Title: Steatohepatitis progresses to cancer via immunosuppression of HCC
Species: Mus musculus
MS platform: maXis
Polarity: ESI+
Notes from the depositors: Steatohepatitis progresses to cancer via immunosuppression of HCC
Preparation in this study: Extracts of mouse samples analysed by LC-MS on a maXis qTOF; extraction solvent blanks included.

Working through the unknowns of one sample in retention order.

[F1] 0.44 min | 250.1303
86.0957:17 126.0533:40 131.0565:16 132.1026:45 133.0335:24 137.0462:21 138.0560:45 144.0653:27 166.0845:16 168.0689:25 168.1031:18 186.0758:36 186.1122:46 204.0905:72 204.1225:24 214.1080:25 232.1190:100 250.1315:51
C10H20NO6+; most likely C10H19NO6 as [M+H]+. No structure assigned. Estimated probability 0.87.
Peaks:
- 250.1315 = C10H20NO6+ precursor
- 232.1190 = C10H18NO5+ loss of H2O
- 214.1080 = C10H16NO4+ loss of 2 H2O
- 204.1225 = C9H18NO4+ loss of CH2O2
- 186.1122 = C9H16NO3+ loss of CH2O2 + H2O
- 186.0758 = C8H12NO4+ loss of C2H8O2
- 168.1031 = C9H14NO2+ loss of CH6O4
- 144.0653 = C6H10NO3+
- 138.0560 = C7H8NO2+
- 137.0462 = C4H9O5+
- 132.1026 = C6H14NO2+
- 86.0957 = C5H12N+

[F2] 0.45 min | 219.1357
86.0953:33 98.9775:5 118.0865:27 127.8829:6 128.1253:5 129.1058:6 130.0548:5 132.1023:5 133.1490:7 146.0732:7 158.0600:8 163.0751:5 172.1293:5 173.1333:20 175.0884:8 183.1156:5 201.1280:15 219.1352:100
Ion formula probably C9H19N2O4+.

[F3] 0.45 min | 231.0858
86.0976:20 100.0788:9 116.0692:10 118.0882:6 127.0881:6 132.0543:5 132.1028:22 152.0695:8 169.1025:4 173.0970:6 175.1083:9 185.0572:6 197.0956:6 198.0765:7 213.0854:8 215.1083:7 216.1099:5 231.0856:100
Fragments with one fitting formula: 116.0692 C5H10NO2+.

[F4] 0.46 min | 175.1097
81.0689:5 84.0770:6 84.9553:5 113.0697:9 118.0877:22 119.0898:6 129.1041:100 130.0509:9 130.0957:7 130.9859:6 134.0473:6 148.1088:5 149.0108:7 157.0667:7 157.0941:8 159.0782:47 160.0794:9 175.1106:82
C7H15N2O3+; most likely C7H14N2O3 as [M+H]+. No structure assigned. This scan alone may not settle the call. Estimated probability 0.84.
Peaks:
- 159.0782 = C6H11N2O3+ loss of CH4
- 130.0509 = C5H8NO3+ loss of C2H7N
- 129.1041 = C6H13N2O+ loss of CH2O2
- 118.0877 = C5H12NO2+ loss of C2H3NO
- 113.0697 = C5H9N2O+ loss of C2H6O2
- 81.0689 = C6H9+ loss of CH6N2O3

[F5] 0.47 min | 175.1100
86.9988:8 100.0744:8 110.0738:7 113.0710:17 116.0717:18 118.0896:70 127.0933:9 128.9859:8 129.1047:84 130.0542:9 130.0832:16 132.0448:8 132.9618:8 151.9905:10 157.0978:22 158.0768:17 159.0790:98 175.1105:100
Composition C7H15N2O3+; not identified further. This scan alone may not settle the call.

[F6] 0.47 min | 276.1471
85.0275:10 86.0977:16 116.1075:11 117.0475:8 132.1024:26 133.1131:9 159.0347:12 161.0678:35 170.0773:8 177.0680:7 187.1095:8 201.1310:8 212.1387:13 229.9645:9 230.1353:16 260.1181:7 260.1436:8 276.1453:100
Ion formula probably C12H22NO6+. This scan alone may not settle the call.

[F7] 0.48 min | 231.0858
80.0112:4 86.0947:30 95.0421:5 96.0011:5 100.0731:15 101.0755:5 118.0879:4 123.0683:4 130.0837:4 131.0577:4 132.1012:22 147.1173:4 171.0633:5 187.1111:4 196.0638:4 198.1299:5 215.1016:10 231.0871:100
Mass differences fit C2H4O2 to 171.0633.

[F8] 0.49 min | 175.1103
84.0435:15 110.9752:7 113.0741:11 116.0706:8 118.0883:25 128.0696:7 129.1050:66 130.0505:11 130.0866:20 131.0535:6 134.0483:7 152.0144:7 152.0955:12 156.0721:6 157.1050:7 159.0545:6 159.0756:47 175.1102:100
C7H15N2O3+; most likely C7H14N2O3 as [M+H]+. No structure assigned. This scan alone may not settle the call. Estimated probability 0.85.
Possible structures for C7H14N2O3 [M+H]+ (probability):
- Theanine, CCNC(=O)CCC(N)C(=O)O: 0.08
- Gly-Val, CC(C)C(NC(=O)CN)C(=O)O: 0.06
- 2-[(1-amino-1-oxobutan-2-yl)amino]propanoic acid, CCC(NC(C)C(=O)O)C(N)=O: 0.03
- something else: 0.83
Peaks:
- 175.1102 = C7H15N2O3+ precursor
- 159.0756 = C6H11N2O3+ loss of CH4
- 130.0866 = C6H12NO2+ loss of CH3NO
- 130.0505 = C5H8NO3+ loss of C2H7N
- 128.0696 = C6H10NO2+ loss of CH5NO
- 118.0883 = C5H12NO2+ loss of C2H3NO
- 116.0706 = C5H10NO2+ loss of C2H5NO
- 84.0435 = C4H6NO+ loss of C3H9NO2

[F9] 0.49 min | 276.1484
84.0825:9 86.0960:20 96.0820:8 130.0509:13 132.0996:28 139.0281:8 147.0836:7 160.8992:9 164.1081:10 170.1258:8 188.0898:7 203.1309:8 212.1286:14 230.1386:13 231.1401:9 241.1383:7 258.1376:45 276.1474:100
Ion formula probably C12H22NO6+. This scan alone may not settle the call. Estimated probability 0.64.
Peaks:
- 276.1474 = C12H22NO6+ precursor
- 258.1376 = C12H20NO5+ loss of H2O
- 230.1386 = C11H20NO4+ loss of CH2O2
- 212.1286 = C11H18NO3+ loss of CH2O2 + H2O
- 203.1309 = C10H19O4+ loss of C2H3NO2
- 164.1081 = C10H14NO+
- 130.0509 = C5H8NO3+
- 96.0820 = C6H10N+
- 86.0960 = C5H12N+
- 84.0825 = C5H10N+

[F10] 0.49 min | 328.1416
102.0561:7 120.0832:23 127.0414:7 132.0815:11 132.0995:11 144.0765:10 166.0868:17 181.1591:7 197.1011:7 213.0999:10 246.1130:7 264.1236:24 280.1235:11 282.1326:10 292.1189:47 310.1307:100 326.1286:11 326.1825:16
C15H22NO7+; most likely C15H21NO7 as [M+H]+. No structure assigned. Estimated probability 0.84.
Peaks:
- 310.1307 = C15H20NO6+ loss of H2O
- 292.1189 = C15H18NO5+ loss of 2 H2O
- 282.1326 = C14H20NO5+ loss of CH2O2
- 264.1236 = C14H18NO4+ loss of CH2O2 + H2O
- 246.1130 = C14H16NO3+ loss of CH6O4
- 197.1011 = C7H17O6+
- 181.1591 = C12H21O+
- 166.0868 = C9H12NO2+
- 132.0815 = C9H10N+
- 102.0561 = C4H8NO2+

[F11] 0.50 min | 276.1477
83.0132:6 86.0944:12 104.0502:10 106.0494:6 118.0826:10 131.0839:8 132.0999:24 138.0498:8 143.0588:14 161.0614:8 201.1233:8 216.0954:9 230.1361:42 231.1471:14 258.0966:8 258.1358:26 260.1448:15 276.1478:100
Ion formula probably C12H22NO6+. This scan alone may not settle the call.

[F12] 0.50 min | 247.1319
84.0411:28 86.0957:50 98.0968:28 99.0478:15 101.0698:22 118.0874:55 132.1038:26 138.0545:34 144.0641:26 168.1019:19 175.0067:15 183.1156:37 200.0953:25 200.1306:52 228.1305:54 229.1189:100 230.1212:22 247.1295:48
C10H19N2O5+; most likely C10H18N2O5 as [M+H]+. No structure assigned. This scan alone may not settle the call. Estimated probability 0.71.
Possible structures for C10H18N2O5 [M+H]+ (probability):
- 2-amino-5-[[(1S)-1-carboxybutyl]amino]-5-oxopentanoic acid, CCCC(NC(=O)CCC(N)C(=O)O)C(=O)O: 0.26
- gamma-glutamylvaline, CC(C)C(NC(=O)CCC(N)C(=O)O)C(=O)O: 0.15
- something else: 0.59
Peaks:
- 247.1295 = C10H19N2O5+ precursor
- 229.1189 = C10H17N2O4+ loss of H2O
- 183.1156 = C9H15N2O2+ loss of CH2O2 + H2O
- 168.1019 = C9H14NO2+ loss of CH5NO3
- 138.0545 = C7H8NO2+
- 132.1038 = C6H14NO2+
- 118.0874 = C5H12NO2+
- 101.0698 = C4H9N2O+
- 98.0968 = C6H12N+
- 86.0957 = C5H12N+

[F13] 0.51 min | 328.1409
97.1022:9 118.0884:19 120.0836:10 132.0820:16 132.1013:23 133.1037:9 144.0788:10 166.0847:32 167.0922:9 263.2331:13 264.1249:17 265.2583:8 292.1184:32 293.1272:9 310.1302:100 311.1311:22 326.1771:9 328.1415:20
Ion formula probably C15H22NO7+. Estimated probability 0.57.
Peaks:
- 328.1415 = C15H22NO7+ precursor
- 310.1302 = C15H20NO6+ loss of H2O
- 292.1184 = C15H18NO5+ loss of 2 H2O
- 264.1249 = C14H18NO4+ loss of CH2O2 + H2O
- 167.0922 = C6H15O5+
- 132.1013 = C6H14NO2+
- 132.0820 = C9H10N+
- 118.0884 = C5H12NO2+
- 97.1022 = C7H13+

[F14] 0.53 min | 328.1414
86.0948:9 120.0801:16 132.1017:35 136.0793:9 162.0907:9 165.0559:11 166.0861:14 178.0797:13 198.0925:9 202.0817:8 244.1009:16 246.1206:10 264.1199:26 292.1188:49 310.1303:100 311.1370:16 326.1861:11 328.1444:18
C15H22NO7+; most likely C15H21NO7 as [M+H]+. No structure assigned. Estimated probability 0.80.
Peaks:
- 310.1303 = C15H20NO6+ loss of H2O
- 292.1188 = C15H18NO5+ loss of 2 H2O
- 198.0925 = C13H12NO+
- 166.0861 = C9H12NO2+
- 165.0559 = C9H9O3+
- 162.0907 = C10H12NO+
- 132.1017 = C6H14NO2+
- 120.0801 = C8H10N+

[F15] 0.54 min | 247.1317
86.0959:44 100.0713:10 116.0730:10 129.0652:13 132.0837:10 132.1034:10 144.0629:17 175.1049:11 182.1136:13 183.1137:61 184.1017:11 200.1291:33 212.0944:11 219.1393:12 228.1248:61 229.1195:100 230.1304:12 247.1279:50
Ion formula probably C10H19N2O5+. This scan alone may not settle the call. Estimated probability 0.79.
Peaks:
- 247.1279 = C10H19N2O5+ precursor
- 229.1195 = C10H17N2O4+ loss of H2O
- 212.0944 = C10H14NO4+ loss of H2O + NH3
- 183.1137 = C9H15N2O2+ loss of CH2O2 + H2O
- 132.1034 = C6H14NO2+
- 129.0652 = C5H9N2O2+
- 86.0959 = C5H12N+

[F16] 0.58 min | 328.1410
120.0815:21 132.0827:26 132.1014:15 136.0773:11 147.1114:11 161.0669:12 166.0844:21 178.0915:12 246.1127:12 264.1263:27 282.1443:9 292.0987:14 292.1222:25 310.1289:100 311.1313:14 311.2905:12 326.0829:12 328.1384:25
C15H22NO7+; most likely C15H21NO7 as [M+H]+. No structure assigned. Estimated probability 0.70.
Peaks:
- 310.1289 = C15H20NO6+ loss of H2O
- 292.1222 = C15H18NO5+ loss of 2 H2O
- 264.1263 = C14H18NO4+ loss of CH2O2 + H2O
- 246.1127 = C14H16NO3+ loss of CH6O4
- 136.0773 = C8H10NO+
- 132.1014 = C6H14NO2+
- 132.0827 = C9H10N+
- 120.0815 = C8H10N+

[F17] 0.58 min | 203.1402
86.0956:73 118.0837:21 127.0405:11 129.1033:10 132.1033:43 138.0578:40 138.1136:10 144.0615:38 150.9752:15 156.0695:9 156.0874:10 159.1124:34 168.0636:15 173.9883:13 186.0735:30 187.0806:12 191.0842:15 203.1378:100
C9H19N2O3+; most likely C9H18N2O3 as [M+H]+. No structure assigned.

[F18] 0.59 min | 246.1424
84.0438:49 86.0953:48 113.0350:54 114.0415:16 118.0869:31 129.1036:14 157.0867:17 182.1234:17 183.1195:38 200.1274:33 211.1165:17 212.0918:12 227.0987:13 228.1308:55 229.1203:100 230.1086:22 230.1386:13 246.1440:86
Mass differences fit H2O to 228.1308. Fragments with one fitting formula: 118.0869 C5H12NO2+, 86.0953 C5H12N+. Often a marker: 86.0953 (leucine or isoleucine immonium); isomers are possible.

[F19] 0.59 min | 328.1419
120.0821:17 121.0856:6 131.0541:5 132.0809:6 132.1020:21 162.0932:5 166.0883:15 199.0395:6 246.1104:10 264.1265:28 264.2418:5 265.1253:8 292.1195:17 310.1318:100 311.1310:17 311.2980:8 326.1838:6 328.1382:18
C15H22NO7+; most likely C15H21NO7 as [M+H]+. No structure assigned. Estimated probability 0.87.
Peaks:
- 328.1382 = C15H22NO7+ precursor
- 310.1318 = C15H20NO6+ loss of H2O
- 292.1195 = C15H18NO5+ loss of 2 H2O
- 264.1265 = C14H18NO4+ loss of CH2O2 + H2O
- 199.0395 = C12H7O3+
- 166.0883 = C9H12NO2+
- 162.0932 = C10H12NO+
- 132.1020 = C6H14NO2+
- 132.0809 = C9H10N+
- 120.0821 = C8H10N+

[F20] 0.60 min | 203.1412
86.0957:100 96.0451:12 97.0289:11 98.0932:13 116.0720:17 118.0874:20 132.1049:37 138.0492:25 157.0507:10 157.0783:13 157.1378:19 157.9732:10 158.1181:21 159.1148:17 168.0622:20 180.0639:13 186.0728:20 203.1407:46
C9H19N2O3+; most likely C9H18N2O3 as [M+H]+. No structure assigned. Class: Carboxylic acids and derivatives. Estimated probability 0.83.
Possible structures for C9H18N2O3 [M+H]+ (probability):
- Ala-Ile, CCC(C)C(NC(=O)C(C)N)C(=O)O: 0.14
- Ala-Leu, CC(C)CC(NC(=O)C(C)N)C(=O)O: 0.07
- Leu-ala, CC(C)CC(N)C(=O)NC(C)C(=O)O: 0.04
- something else: 0.75
Peaks:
- 203.1407 = C9H19N2O3+ precursor
- 159.1148 = C7H15N2O2+ loss of C2H4O
- 158.1181 = C8H16NO2+ loss of CH3NO
- 118.0874 = C5H12NO2+ loss of C4H7NO
- 116.0720 = C5H10NO2+ loss of C4H9NO
- 97.0289 = C5H5O2+
- 96.0451 = C5H6NO+
- 86.0957 = C5H12N+

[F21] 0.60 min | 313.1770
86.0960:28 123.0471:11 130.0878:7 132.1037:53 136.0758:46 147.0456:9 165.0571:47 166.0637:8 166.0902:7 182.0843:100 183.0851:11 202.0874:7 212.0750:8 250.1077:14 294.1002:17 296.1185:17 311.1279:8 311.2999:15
Fragments with one fitting formula: 86.0960 C5H12N+. Often a marker: 86.0960 (leucine or isoleucine immonium); isomers are possible. Formula candidates: C15H25N2O5+, score 0.18.

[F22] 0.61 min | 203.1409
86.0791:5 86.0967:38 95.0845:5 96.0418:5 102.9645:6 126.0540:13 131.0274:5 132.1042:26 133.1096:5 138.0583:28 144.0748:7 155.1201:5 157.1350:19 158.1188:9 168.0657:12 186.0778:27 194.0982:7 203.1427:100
Mass differences fit CH3NO to 158.1188, CH2O2 to 157.1350. Fragments with one fitting formula: 155.1201 C8H15N2O+, 132.1042 C6H14NO2+, 86.0967 C5H12N+. Often a marker: 86.0967 (leucine or isoleucine immonium); isomers are possible.

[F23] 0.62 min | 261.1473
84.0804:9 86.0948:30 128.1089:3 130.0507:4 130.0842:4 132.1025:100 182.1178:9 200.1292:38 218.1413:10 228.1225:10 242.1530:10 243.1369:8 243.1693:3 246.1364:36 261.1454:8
C11H21N2O5+; most likely C11H20N2O5 as [M+H]+. No structure assigned. Class: Carboxylic acids and derivatives. Estimated probability 0.79.
Peaks:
- 261.1454 = C11H21N2O5+ precursor
- 243.1369 = C11H19N2O4+ loss of H2O
- 218.1413 = C10H20NO4+ loss of HNCO
- 200.1292 = C10H18NO3+ loss of CH3NO2
- 182.1178 = C10H16NO2+ loss of CH5NO3
- 132.1025 = C6H14NO2+
- 130.0507 = C5H8NO3+
- 84.0804 = C5H10N+

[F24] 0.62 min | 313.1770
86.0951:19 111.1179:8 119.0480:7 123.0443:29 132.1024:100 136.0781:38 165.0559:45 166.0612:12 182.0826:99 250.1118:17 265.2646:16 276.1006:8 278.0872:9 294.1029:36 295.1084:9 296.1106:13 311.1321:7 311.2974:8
Fragments with one fitting formula: 111.1179 C8H15+, 86.0951 C5H12N+. Often a marker: 86.0951 (leucine or isoleucine immonium); isomers are possible. Formula candidates: C15H25N2O5+, score 0.21.

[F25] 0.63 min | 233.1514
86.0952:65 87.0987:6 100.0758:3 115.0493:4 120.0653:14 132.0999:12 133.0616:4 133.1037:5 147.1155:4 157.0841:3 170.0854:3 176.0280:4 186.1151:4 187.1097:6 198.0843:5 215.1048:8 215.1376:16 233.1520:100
Ion formula probably C10H21N2O4+. Estimated probability 0.65.
Peaks:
- 233.1520 = C10H21N2O4+ precursor
- 215.1376 = C10H19N2O3+ loss of H2O
- 187.1097 = C8H15N2O3+ loss of C2H6O
- 186.1151 = C9H16NO3+ loss of CH5NO
- 133.0616 = C4H9N2O3+
- 120.0653 = C4H10NO3+
- 115.0493 = C4H7N2O2+
- 100.0758 = C5H10NO+
- 86.0952 = C5H12N+
